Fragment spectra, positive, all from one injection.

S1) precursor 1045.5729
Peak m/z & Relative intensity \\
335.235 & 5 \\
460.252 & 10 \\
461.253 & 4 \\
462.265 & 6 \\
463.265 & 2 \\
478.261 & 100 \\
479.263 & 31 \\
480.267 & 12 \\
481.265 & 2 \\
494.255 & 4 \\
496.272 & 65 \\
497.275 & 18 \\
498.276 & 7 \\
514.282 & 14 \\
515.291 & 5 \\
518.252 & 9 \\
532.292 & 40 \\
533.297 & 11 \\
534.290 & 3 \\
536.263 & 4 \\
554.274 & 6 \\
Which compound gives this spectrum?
Ion formula probably C52H89N2O15S2+. Another ion of the same compound would help confirm this. Confidence 0.60. Retention 241 s.

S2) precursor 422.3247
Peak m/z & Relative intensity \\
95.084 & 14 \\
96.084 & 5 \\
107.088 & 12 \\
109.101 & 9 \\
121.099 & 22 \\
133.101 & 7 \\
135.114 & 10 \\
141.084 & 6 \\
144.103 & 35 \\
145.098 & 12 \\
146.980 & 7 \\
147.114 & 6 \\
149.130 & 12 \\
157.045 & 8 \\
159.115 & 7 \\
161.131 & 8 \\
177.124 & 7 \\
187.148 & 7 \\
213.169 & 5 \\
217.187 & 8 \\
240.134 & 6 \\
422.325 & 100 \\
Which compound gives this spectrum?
Ion formula probably C25H44NO4+. Retention 336 s.

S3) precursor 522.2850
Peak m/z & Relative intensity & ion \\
104.109 & 15 &  \\
148.002 & 100 &  \\
149.009 & 8 & C4H5O6+ \\
159.117 & 8 & C12H15+ \\
161.132 & 8 & C12H17+ \\
173.126 & 10 &  \\
184.072 & 16 & C10H11NNaO+ \\
185.133 & 7 & C14H17+ \\
215.184 & 8 &  \\
253.194 & 7 &  \\
255.204 & 7 &  \\
309.249 & 12 &  \\
321.257 & 7 &  \\
345.279 & 7 &  \\
427.318 & 13 & C26H44NaO3+ loss of HNO3S \\
486.186 & 7 &  \\
486.267 & 94 &  \\
487.263 & 24 &  \\
488.273 & 7 &  \\
504.278 & 23 &  \\
506.343 & 8 &  \\
520.251 & 17 &  \\
What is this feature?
[M+Na]+ of C26H45NO6S; a weak lead is Taurodeoxycholic acid, CC(CCC(=O)NCCS(=O)(=O)O)C1CCC2C3CCC4CC(O)CCC4(C)C3CC(O)C12C or something close to it. Likely class: Steroids and steroid derivatives. Confidence 0.58. Retention 312 s.
Candidates for C26H45NO6S [M+Na]+, with the chance of each: Taurodeoxycholic acid, CC(CCC(=O)NCCS(=O)(=O)O)C1CCC2C3CCC4CC(O)CCC4(C)C3CC(O)C12C: 38%; Taurochenodeoxycholic acid, CC(CCC(=O)NCCS(=O)(=O)O)C1CCC2C3C(O)CC4CC(O)CCC4(C)C3CCC12C: 4%; something else: 58%

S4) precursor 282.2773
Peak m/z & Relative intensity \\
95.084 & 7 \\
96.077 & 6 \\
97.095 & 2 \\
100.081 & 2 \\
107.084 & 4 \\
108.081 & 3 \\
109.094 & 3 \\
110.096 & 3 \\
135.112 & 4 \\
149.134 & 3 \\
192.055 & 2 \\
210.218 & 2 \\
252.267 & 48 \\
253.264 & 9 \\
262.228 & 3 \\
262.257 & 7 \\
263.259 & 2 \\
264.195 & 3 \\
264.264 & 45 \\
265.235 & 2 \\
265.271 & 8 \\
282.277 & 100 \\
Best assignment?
The ion is C18H36NO+. This scan alone may not settle the call. Retention 323 s.

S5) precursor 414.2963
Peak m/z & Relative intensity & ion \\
95.086 & 13 & C7H11+ \\
107.083 & 17 &  \\
109.100 & 13 & C8H13+ \\
119.084 & 14 &  \\
121.098 & 19 &  \\
133.099 & 14 &  \\
135.116 & 12 & C10H15+ \\
159.118 & 33 &  \\
161.132 & 18 & C12H17+ \\
173.132 & 13 & C13H17+ \\
177.128 & 11 & C12H17O+ \\
199.150 & 12 &  \\
201.165 & 16 & C15H21+ \\
213.166 & 20 &  \\
215.176 & 24 &  \\
241.188 & 12 &  \\
253.195 & 17 &  \\
254.203 & 12 &  \\
289.218 & 12 &  \\
397.310 & 13 &  \\
412.302 & 16 &  \\
414.296 & 100 & precursor \\
What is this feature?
C24H41NNaO3+; most likely C24H41NO3 as [M+Na]+. No structure assigned. Likely class: Steroids and steroid derivatives. Another ion of the same compound would help confirm this. Confidence 0.90. Retention 307 s.

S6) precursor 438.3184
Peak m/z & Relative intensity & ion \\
95.084 & 18 & C7H11+ \\
107.085 & 11 & C8H11+ \\
109.100 & 15 & C8H13+ \\
119.086 & 28 & C9H11+ \\
121.098 & 15 &  \\
123.113 & 10 &  \\
133.103 & 19 &  \\
135.115 & 10 & C10H15+ \\
137.134 & 10 &  \\
144.101 & 31 & C7H14NO2+ \\
147.115 & 23 & C11H15+ \\
149.128 & 8 &  \\
151.114 & 9 &  \\
161.130 & 14 &  \\
162.138 & 12 &  \\
175.149 & 10 &  \\
191.182 & 12 &  \\
213.078 & 8 &  \\
217.193 & 36 & C16H25+ \\
218.201 & 8 &  \\
235.200 & 12 &  \\
438.319 & 100 & precursor \\
Identity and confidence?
Ion formula probably C25H44NO5+. Confidence 0.54. Retention 319 s.

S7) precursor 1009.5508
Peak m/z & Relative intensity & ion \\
208.064 & 5 & C7H14NO4S+ \\
335.236 & 7 &  \\
337.251 & 18 &  \\
338.255 & 5 &  \\
450.266 & 9 &  \\
460.251 & 21 &  \\
461.249 & 7 &  \\
462.265 & 100 &  \\
463.268 & 28 &  \\
464.268 & 10 &  \\
465.273 & 4 &  \\
478.260 & 30 &  \\
479.265 & 9 &  \\
480.276 & 42 &  \\
481.282 & 11 &  \\
494.255 & 8 &  \\
496.270 & 23 &  \\
497.272 & 8 &  \\
498.287 & 24 &  \\
499.290 & 6 &  \\
516.298 & 8 &  \\
538.279 & 4 &  \\
Annotation?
Ion formula probably C52H85N2O13S2+. Another ion of the same compound would help confirm this. Confidence 0.75. Retention 243 s.

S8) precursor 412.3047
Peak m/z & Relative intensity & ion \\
107.084 & 12 & C8H11+ \\
109.100 & 47 & C8H13+ \\
111.081 & 17 & C7H11O+ \\
111.114 & 13 &  \\
119.080 & 8 &  \\
121.100 & 59 & C9H13+ \\
122.103 & 14 &  \\
123.110 & 14 &  \\
125.098 & 9 &  \\
133.104 & 10 &  \\
135.113 & 49 &  \\
144.103 & 25 &  \\
145.048 & 14 & C6H9O4+ \\
145.102 & 9 &  \\
149.131 & 19 & C11H17+ \\
161.129 & 8 &  \\
191.178 & 100 & C14H23+ \\
192.181 & 16 &  \\
209.190 & 30 & C14H25O+ \\
215.183 & 12 &  \\
410.289 & 8 &  \\
412.301 & 97 & precursor \\
Annotation?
Ion formula probably C23H42NO5+. Confidence 0.57. Retention 312 s.

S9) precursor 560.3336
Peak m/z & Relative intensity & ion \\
104.104 & 13 &  \\
121.101 & 6 & C9H13+ \\
126.017 & 7 & C5H4NO3+ \\
142.939 & 13 &  \\
148.006 & 6 &  \\
149.131 & 6 & C11H17+ \\
159.116 & 6 & C12H15+ \\
184.029 & 5 &  \\
184.074 & 100 &  \\
185.074 & 9 &  \\
187.142 & 5 &  \\
189.164 & 5 & C14H21+ \\
199.018 & 4 &  \\
201.153 & 8 &  \\
215.175 & 6 &  \\
258.102 & 5 &  \\
520.195 & 4 &  \\
520.237 & 18 &  \\
521.235 & 5 &  \\
522.306 & 6 &  \\
542.323 & 6 & C28H49NO7P+ loss of H2O \\
543.321 & 6 &  \\
What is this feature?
Tentatively the lipid LPC 20:4;O (C28H50NO8P, [M+H]+). Confidence 0.52. Retention 311 s.

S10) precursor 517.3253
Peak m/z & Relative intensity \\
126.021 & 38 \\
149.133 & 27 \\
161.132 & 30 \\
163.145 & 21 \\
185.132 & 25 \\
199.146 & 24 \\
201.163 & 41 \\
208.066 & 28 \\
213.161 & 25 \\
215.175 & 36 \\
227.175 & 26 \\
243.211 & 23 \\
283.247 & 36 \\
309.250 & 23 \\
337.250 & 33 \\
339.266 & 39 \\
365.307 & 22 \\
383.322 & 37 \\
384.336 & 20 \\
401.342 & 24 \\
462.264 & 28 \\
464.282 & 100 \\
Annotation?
Ion formula probably C27H50O7P+. This scan alone may not settle the call. Retention 314 s.

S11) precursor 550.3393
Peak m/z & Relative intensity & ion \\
95.089 & 6 &  \\
121.098 & 5 &  \\
143.080 & 6 &  \\
145.100 & 6 & C11H13+ \\
159.117 & 7 & C12H15+ \\
161.134 & 7 &  \\
201.159 & 6 &  \\
213.164 & 7 &  \\
215.178 & 6 & C16H23+ \\
217.193 & 5 & C16H25+ \\
251.176 & 6 &  \\
253.193 & 7 & C19H25+ \\
255.209 & 11 & C19H27+ \\
271.204 & 11 & C19H27O+ \\
363.303 & 32 &  \\
364.310 & 8 &  \\
381.313 & 100 & C24H45OS+ \\
382.320 & 26 &  \\
399.316 & 19 &  \\
400.320 & 6 &  \\
457.327 & 5 &  \\
479.284 & 12 & C27H43O5S+ loss of H9NO3 \\
What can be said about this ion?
Ion formula probably C27H52NO8S+. Another ion of the same compound would help confirm this. Confidence 0.88. Retention 301 s.

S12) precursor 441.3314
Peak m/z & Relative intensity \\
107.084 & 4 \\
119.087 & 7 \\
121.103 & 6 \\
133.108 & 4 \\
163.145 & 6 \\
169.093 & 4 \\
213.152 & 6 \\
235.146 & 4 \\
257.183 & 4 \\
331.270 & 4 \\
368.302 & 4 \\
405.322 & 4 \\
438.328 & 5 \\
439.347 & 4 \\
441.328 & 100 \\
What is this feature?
Ion formula probably C27H46NaO3+. This scan alone may not settle the call. Retention 327 s.

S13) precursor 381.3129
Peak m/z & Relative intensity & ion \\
109.100 & 14 & C8H13+ \\
133.099 & 12 & C10H13+ \\
145.100 & 18 & C11H13+ \\
149.132 & 12 & C11H17+ \\
157.101 & 12 & C12H13+ \\
159.115 & 29 & C12H15+ \\
161.135 & 24 &  \\
171.116 & 12 & C13H15+ \\
173.130 & 15 &  \\
185.129 & 17 &  \\
187.147 & 23 & C14H19+ \\
197.128 & 14 &  \\
199.146 & 17 & C15H19+ \\
201.163 & 19 & C15H21+ \\
213.164 & 29 & C16H21+ \\
215.178 & 15 & C16H23+ \\
253.195 & 24 & C19H25+ \\
255.208 & 22 & C19H27+ \\
269.225 & 24 & C20H29+ \\
271.204 & 26 & C19H27O+ \\
363.299 & 29 &  \\
381.313 & 100 & precursor \\
Best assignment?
Ion formula probably C27H41O+. Confidence 0.53. Retention 299 s.

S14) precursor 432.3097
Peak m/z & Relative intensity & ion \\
107.084 & 34 & C8H11+ \\
121.102 & 75 &  \\
133.102 & 33 & C10H13+ \\
136.060 & 59 & C4H10NO4+ \\
147.116 & 52 & C11H15+ \\
149.129 & 31 &  \\
161.131 & 43 & C12H17+ \\
163.143 & 35 &  \\
175.144 & 75 &  \\
177.122 & 57 &  \\
189.131 & 34 &  \\
199.149 & 30 & C15H19+ \\
201.163 & 72 & C15H21+ \\
213.163 & 44 & C16H21+ \\
215.178 & 38 & C16H23+ \\
229.157 & 44 & C16H21O+ \\
254.202 & 54 &  \\
321.255 & 85 & C24H33+ \\
322.261 & 35 &  \\
339.267 & 100 & C24H35O+ loss of C2H7NO3 \\
340.270 & 36 &  \\
414.293 & 41 &  \\
Annotation?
[M+H-H2O]+ of C26H43NO5, probably Glycoursodeoxycholic acid, CC(CCC(=O)NCC(=O)O)C1CCC2C3C(O)CC4CC(O)CCC4(C)C3CCC12C. Likely class: Steroids and steroid derivatives. Confidence 0.81. Retention 302 s.
Candidates, with the chance of each: Glycoursodeoxycholic acid, CC(CCC(=O)NCC(=O)O)C1CCC2C3C(O)CC4CC(O)CCC4(C)C3CCC12C as [M+H-H2O]+: 81%; CC(CCC(=O)NCC(=O)O)C1CCC2C3CC=C4CC(O)CCC4(C)C3CCC12C as [M+H]+: 6%; Glycohyodeoxycholic acid, CC(CCC(=O)NCC(=O)O)C1CCC2C3CC(O)C4CC(O)CCC4(C)C3CCC12C as [M+H-H2O]+: 4%; something else: 9%

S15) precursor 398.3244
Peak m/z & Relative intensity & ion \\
95.079 & 4 &  \\
97.093 & 4 &  \\
107.081 & 4 &  \\
121.098 & 11 &  \\
123.115 & 4 & C9H15+ \\
135.115 & 7 &  \\
139.103 & 3 &  \\
144.101 & 33 & C7H14NO2+ \\
149.134 & 7 &  \\
153.125 & 3 &  \\
157.048 & 4 & C7H9O4+ \\
163.149 & 5 &  \\
219.213 & 7 &  \\
227.124 & 4 &  \\
237.189 & 3 &  \\
237.221 & 10 & C16H29O+ \\
241.142 & 4 & C13H21O4+ \\
269.174 & 9 & C15H25O4+ \\
283.186 & 3 &  \\
339.251 & 17 & C20H35O4+ loss of C3H9N \\
340.261 & 4 &  \\
398.326 & 100 & precursor \\
What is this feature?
The ion is C23H44NO4+. This scan alone may not settle the call. Confidence 0.90. Retention 338 s.

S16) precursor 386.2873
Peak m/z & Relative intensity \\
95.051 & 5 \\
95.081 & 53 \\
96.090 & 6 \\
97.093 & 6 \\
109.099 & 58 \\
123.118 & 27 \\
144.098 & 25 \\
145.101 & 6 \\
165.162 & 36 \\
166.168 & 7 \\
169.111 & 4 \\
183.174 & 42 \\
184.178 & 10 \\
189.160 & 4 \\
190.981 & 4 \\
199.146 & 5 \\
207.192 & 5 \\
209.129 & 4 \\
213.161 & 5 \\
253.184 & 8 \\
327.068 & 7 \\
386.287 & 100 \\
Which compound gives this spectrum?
Ion formula probably C21H40NO5+. This scan alone may not settle the call. Retention 292 s.

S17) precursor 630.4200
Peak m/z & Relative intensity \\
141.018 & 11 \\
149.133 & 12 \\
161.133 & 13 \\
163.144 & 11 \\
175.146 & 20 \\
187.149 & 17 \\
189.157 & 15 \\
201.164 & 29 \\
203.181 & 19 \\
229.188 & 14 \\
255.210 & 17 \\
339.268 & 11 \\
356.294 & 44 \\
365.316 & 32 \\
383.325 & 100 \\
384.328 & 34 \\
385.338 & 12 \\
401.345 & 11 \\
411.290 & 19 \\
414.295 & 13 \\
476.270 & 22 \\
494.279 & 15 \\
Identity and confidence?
The ion is C33H60NO10+. Another ion of the same compound would help confirm this. Retention 304 s.

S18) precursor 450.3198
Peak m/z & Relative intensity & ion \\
135.116 & 20 & C10H15+ \\
147.117 & 24 & C11H15+ \\
149.131 & 21 & C11H17+ \\
158.080 & 34 & C7H12NO3+ \\
159.115 & 18 & C12H15+ \\
161.133 & 39 & C12H17+ \\
175.146 & 34 &  \\
177.127 & 21 & C12H17O+ \\
185.132 & 20 & C14H17+ \\
187.148 & 16 & C14H19+ \\
189.161 & 18 &  \\
201.163 & 62 & C15H21+ \\
211.148 & 19 & C16H19+ \\
213.164 & 18 & C16H21+ \\
215.177 & 46 & C16H23+ \\
229.158 & 16 & C16H21O+ \\
321.256 & 50 & C24H33+ \\
322.264 & 18 &  \\
339.266 & 79 & C24H35O+ \\
340.267 & 23 &  \\
414.298 & 100 & C26H40NO3+ loss of 2 H2O \\
415.299 & 28 &  \\
What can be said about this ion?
[M+H]+ of C26H43NO5, probably Glycoursodeoxycholic acid, CC(CCC(=O)NCC(=O)O)C1CCC2C3C(O)CC4CC(O)CCC4(C)C3CCC12C. Likely class: Steroids and steroid derivatives. Confidence 0.84. Retention 302 s.
Candidates for C26H43NO5 [M+H]+, with the chance of each: Glycoursodeoxycholic acid, CC(CCC(=O)NCC(=O)O)C1CCC2C3C(O)CC4CC(O)CCC4(C)C3CCC12C: 84%; glycodeoxycholic acid, CC(CCC(=O)NCC(=O)O)C1CCC2C3CCC4CC(O)CCC4(C)C3CC(O)C12C: 3%; something else: 13%

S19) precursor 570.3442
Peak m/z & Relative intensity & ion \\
126.025 & 12 &  \\
147.118 & 12 & C8H19S+ \\
155.107 & 15 & C9H15O2+ \\
161.132 & 25 & C12H17+ \\
168.098 & 12 &  \\
185.131 & 13 & C14H17+ \\
199.145 & 18 &  \\
201.164 & 36 & C15H21+ \\
222.078 & 29 & C8H16NO4S+ \\
239.174 & 13 &  \\
250.075 & 91 & C9H16NO5S+ \\
251.077 & 22 &  \\
253.153 & 16 &  \\
253.193 & 59 & C19H25+ \\
254.200 & 17 &  \\
255.206 & 68 &  \\
256.210 & 13 &  \\
271.204 & 38 & C19H27O+ \\
381.318 & 22 & C24H45OS+ \\
409.303 & 100 &  \\
410.303 & 19 & C27H40NO2+ \\
427.325 & 15 &  \\
Best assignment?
C30H52NO7S+; most likely C30H51NO7S as [M+H]+. No structure assigned. Likely class: Steroids and steroid derivatives. This scan alone may not settle the call. Confidence 0.71. Retention 293 s.

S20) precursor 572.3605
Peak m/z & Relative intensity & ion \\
107.084 & 26 & C8H11+ \\
126.023 & 48 &  \\
161.135 & 35 & C9H21S+ \\
163.150 & 25 &  \\
173.133 & 34 & C13H17+ \\
175.148 & 24 & C13H19+ \\
187.147 & 22 & C14H19+ \\
189.162 & 32 & C14H21+ \\
201.163 & 62 & C15H21+ \\
203.180 & 23 & C12H27S+ \\
215.175 & 42 &  \\
222.081 & 36 &  \\
243.213 & 27 & C15H31S+ \\
250.078 & 35 &  \\
257.222 & 25 &  \\
262.112 & 24 &  \\
283.231 & 25 &  \\
365.311 & 24 &  \\
518.333 & 49 &  \\
522.325 & 35 & C29H48NO5S+ loss of CH6O2 \\
536.335 & 100 & C30H50NO5S+ loss of 2 H2O \\
537.345 & 49 &  \\
Which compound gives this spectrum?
C30H54NO7S+; most likely C30H53NO7S as [M+H]+. No structure assigned. Likely class: Steroids and steroid derivatives. This scan alone may not settle the call. Confidence 0.81. Retention 308 s.
Candidates for C30H53NO7S [M+H]+, with the chance of each: CC(CCC(C)C1CCC2C3C(O)CC4CC(O)CCC4(C)C3CC(O)C12C)C(C)C(=O)NCCS(=O)(=O)O (in silico): 10%; CC(C)C(CCC(C)C1CCC2C3C(O)CC4CC(O)CCC4(C)C3CC(O)C12C)C(=O)NCCS(=O)(=O)O (in silico): 3%; something else: 87%

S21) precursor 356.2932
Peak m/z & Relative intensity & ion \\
105.068 & 36 & C8H9+ \\
107.085 & 48 & C8H11+ \\
119.085 & 32 & C9H11+ \\
121.100 & 44 & C9H13+ \\
131.085 & 30 & C10H11+ \\
133.101 & 47 & C10H13+ \\
135.116 & 48 & C10H15+ \\
147.118 & 46 &  \\
149.133 & 32 & C11H17+ \\
159.115 & 42 & C12H15+ \\
161.131 & 56 & C12H17+ \\
163.112 & 30 & C11H15O+ \\
175.146 & 49 & C13H19+ \\
177.127 & 45 & C12H17O+ \\
187.149 & 38 &  \\
189.163 & 30 & C14H21+ \\
201.164 & 100 & C15H21+ \\
211.143 & 33 &  \\
213.166 & 32 &  \\
215.178 & 54 & C16H23+ \\
339.269 & 44 & C24H35O+ loss of NH3 \\
356.293 & 41 & precursor \\
Best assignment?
C24H38NO+; most likely C24H41NO3 as [M+H-2H2O]+. No structure assigned. Likely class: Steroids and steroid derivatives. Confidence 0.79. Retention 307 s.
Candidates, with the chance of each: CC(CCC(N)=O)C1CCC2C3C(O)CC4CC(O)CCC4(C)C3CCC12C as [M+H-2H2O]+: 16%; CC(CCC(N)=O)C1CCC2C3CC(O)C4CC(O)CCC4(C)C3CCC12C as [M+H-2H2O]+ (in silico): 11%; CC(CCC(N)=O)C1CCC2C3=CCC4CC(O)CCC4(C)C3CCC21C as [M+H-H2O]+: 10%; something else: 63%

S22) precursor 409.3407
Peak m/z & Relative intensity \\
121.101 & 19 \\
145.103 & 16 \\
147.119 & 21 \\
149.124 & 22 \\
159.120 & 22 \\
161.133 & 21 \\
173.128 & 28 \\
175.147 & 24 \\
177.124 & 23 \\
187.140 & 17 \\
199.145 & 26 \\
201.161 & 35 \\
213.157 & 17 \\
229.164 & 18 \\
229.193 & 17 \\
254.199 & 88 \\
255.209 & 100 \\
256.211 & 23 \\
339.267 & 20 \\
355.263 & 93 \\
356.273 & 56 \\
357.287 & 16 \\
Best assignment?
Ion formula probably C24H45N2O3+. This scan alone may not settle the call. Retention 308 s.

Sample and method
Source given for the study: animalia
Mass spectrometer: maXis
Preparation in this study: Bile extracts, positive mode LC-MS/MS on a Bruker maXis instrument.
Material: bile
Method: positive mode LC-MS/MS, maXis
Data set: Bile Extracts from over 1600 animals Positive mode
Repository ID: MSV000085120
